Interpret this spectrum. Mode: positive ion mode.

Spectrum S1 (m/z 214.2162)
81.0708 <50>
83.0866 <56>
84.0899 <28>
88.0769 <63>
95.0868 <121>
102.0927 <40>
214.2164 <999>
Tentative composition C13H28NO+. The call may need more than this one scan. tR 15 s.

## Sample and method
Organism: Homo sapiens
Acquired on: Q Exactive
Preparation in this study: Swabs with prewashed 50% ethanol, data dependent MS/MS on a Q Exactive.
Sample: material: skin or object surface swab; extract: 50% ethanol swab
Data set: MS Group 4 Person 4.1 through 4.4
Repository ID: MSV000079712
